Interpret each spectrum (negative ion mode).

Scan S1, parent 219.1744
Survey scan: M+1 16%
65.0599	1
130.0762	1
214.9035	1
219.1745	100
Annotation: Tentative composition C15H23O-. RT = 26.1 min Energy setting: 35.

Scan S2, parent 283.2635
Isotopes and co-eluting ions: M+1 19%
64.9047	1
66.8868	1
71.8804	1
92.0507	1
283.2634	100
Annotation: Composition C18H35O2-; not identified further. RT = 26.2 min Energy setting: 35.

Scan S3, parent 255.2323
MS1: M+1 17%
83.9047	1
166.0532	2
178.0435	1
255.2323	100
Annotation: Composition C16H31O2-; not identified further. RT = 26.2 min Energy setting: 35.

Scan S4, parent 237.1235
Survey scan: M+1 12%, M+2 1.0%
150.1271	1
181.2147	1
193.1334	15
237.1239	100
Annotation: Tentative composition C12H17N2O3-. This scan alone may not settle the call. RT = 26.3 min Energy setting: 35.

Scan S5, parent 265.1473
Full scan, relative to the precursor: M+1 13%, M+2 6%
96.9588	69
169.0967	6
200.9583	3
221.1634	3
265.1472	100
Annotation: Tentative composition C12H25O4S-. RT = 26.3 min Energy setting: 35.

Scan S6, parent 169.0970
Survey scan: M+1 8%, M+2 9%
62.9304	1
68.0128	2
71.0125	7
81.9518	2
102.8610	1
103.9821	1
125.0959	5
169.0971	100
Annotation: Composition C8H13N2O2-; not identified further. This scan alone may not settle the call. RT = 26.4 min Energy setting: 35.

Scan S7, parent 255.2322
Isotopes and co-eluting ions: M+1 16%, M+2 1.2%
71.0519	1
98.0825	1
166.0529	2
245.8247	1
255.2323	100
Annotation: Tentative composition C16H31O2-. RT = 26.6 min Energy setting: 35.

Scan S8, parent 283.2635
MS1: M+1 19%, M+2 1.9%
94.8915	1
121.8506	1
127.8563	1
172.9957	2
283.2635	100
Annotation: Composition C18H35O2-; not identified further. RT = 26.6 min Energy setting: 35.

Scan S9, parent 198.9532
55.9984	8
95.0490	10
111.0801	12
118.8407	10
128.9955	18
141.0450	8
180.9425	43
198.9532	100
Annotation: Likely inorganic or metal-containing ion. This scan alone may not settle the call. RT = 26.7 min Energy setting: 35.

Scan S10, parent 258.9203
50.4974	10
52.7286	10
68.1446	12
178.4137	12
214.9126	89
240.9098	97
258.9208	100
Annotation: Likely inorganic or metal-containing ion. RT = 26.7 min Energy setting: 35.

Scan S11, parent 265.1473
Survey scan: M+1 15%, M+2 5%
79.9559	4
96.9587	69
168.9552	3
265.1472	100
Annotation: Tentative composition C12H25O4S-. RT = 26.8 min Energy setting: 35.

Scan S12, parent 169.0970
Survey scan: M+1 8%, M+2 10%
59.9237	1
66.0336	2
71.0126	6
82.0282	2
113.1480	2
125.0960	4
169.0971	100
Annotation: Tentative composition C8H13N2O2-. This spectrum alone may not be enough to confirm it. RT = 26.8 min Energy setting: 35.

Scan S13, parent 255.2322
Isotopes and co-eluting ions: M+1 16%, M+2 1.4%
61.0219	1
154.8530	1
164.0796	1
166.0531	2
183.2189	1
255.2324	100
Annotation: Composition C16H31O2-; not identified further. RT = 27.0 min Energy setting: 35.

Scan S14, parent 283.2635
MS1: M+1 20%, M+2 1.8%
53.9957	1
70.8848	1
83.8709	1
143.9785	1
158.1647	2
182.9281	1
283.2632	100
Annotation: Tentative composition C18H35O2-. RT = 27.0 min Energy setting: 35.

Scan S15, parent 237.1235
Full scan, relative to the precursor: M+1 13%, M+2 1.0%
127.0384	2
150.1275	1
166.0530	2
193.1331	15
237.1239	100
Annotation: Tentative composition C12H17N2O3-. RT = 27.1 min Energy setting: 35.

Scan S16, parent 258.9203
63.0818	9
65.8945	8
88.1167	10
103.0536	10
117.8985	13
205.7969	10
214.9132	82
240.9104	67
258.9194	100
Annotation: Likely inorganic or metal-containing ion. This scan alone may not settle the call. RT = 27.2 min Energy setting: 35.

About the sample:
Organism: Mus musculus
MS platform: Thermo Q Exactive Orbitrap
Study design: Atlas of fetal mouse metabolism during mid-to-late gestation in normal and diabetic (Akita) pregnancy using 13C-glucose infusion. Fetal tissues were harvested at several embryonic days and infusion time points. This dataset covers placenta samples from wild type and Akita dams.
Method: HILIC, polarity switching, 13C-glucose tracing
Material: placenta
Genotype: wild type
Sample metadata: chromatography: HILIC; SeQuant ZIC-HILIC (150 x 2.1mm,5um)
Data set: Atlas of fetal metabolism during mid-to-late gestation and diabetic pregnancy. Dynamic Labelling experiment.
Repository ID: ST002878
